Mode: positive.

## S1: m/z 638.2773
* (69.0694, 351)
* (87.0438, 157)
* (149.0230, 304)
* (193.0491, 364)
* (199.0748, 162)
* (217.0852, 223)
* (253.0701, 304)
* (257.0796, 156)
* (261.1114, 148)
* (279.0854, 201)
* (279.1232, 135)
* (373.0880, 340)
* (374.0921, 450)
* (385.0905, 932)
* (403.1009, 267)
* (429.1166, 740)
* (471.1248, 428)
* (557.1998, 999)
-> Low-mass fragments fit 87.0438 C4H7O2+, 69.0694 C5H9+. RT 16.8 min.

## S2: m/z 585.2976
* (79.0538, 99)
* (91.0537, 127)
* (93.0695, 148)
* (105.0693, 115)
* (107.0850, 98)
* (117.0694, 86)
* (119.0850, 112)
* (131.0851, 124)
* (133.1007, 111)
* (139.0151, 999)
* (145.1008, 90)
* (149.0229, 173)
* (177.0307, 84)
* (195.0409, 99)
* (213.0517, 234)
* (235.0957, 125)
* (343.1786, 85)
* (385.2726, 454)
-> Low-mass fragments fit 145.1008 C11H13+, 133.1007 C10H13+, 131.0851 C10H11+, 119.0850 C9H11+, 117.0694 C9H9+, 107.0850 C8H11+, 105.0693 C8H9+, 93.0695 C7H9+, 91.0537 C7H7+, 79.0538 C6H7+. RT 17.6 min.

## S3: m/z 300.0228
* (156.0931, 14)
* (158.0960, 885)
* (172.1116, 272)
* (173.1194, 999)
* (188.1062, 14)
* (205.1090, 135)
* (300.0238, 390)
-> Not annotated. RT 17.4 min.

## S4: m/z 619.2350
* (149.0230, 657) [C8H5O3+]
* (189.0542, 282) [C11H9O3+]
* (193.0493, 227) [C10H9O4+]
* (207.0645, 215) [C11H11O4+]
* (217.0850, 140) [C13H13O3+]
* (253.1065, 204) [C13H17O5+]
* (269.0643, 438) [C12H13O7+]
* (279.1216, 136) [C15H19O5+]
* (293.1376, 999) [C16H21O5+]
* (309.0961, 693) [C15H17O7+]
* (341.0627, 79)
* (355.0806, 178) [C19H15O7+]
* (383.1104, 143) [C21H19O7+]
* (385.0917, 164) [C20H17O8+]
* (401.1219, 148) [C21H21O8+]
* (441.1521, 79) [C24H25O8+]
* (547.1848, 105)
* (619.2303, 221) [C31H39O13+ (precursor)]
-> Tentative composition C31H39O13+. Estimated probability 0.53. RT 16.0 min.

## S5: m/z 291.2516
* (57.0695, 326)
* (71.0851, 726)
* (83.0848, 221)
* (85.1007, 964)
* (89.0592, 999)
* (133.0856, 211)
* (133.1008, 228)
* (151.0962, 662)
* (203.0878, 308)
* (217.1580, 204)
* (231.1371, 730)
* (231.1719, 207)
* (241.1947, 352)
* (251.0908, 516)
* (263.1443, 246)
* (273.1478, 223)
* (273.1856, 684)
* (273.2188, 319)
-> Composition C16H35O4+; not identified further. RT 17.3 min.

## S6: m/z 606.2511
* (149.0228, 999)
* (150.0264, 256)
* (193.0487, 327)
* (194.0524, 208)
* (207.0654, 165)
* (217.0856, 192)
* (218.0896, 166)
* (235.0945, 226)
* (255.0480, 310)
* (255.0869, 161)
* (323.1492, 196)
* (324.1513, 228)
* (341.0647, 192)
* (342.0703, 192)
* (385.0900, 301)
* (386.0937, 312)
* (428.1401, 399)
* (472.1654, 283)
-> No annotation. RT 16.4 min.

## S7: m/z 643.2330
* (69.0695, 16) [C5H9+]
* (149.0232, 30) [C8H5O3+]
* (167.0334, 11) [C8H7O4+]
* (185.0808, 16) [C9H13O4+]
* (207.0623, 140) [C9H12NaO4+]
* (217.0855, 22) [C13H13O3+]
* (225.0737, 24)
* (235.0962, 22) [C13H15O4+]
* (253.1060, 24) [C13H17O5+]
* (321.1685, 83) [C18H25O5+]
* (323.0739, 29)
* (419.1687, 59) [C22H27O8+]
* (441.1501, 31) [C22H26NaO8+]
* (459.1617, 59) [C22H28NaO9+]
* (527.2200, 11)
* (557.1611, 118) [C26H30NaO12+ loss of C5H10O]
* (558.1680, 19) [C26H31NaO12+•]
* (643.2339, 999) [C31H40NaO13+ (precursor)]
-> Tentative composition C31H40NaO13+. Estimated probability 0.63. RT 17.8 min.

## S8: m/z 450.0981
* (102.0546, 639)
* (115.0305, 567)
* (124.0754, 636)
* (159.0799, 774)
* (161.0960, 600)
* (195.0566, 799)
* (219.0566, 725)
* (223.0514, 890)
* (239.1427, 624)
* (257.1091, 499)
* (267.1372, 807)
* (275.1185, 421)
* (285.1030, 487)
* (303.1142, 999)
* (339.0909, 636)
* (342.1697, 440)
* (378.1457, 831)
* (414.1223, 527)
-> Precursor loses HCl to 414.1223. Low-mass fragments fit 124.0754 C7H10NO+, 102.0546 C4H8NO2+. RT 16.0 min.

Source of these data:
Source given for the study: environmental samples
Mass spectrometer: LTQ Orbitrap Elite
Study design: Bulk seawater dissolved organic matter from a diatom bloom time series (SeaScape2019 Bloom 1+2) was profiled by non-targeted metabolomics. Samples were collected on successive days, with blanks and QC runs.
Extract: solid phase extraction, PPL 200 mg
Material: bulk seawater dissolved organic matter
Data set: IIN - SeaScape2019 Bloom1+2 Bulk Water Community Metabolome (DOM)
Keywords: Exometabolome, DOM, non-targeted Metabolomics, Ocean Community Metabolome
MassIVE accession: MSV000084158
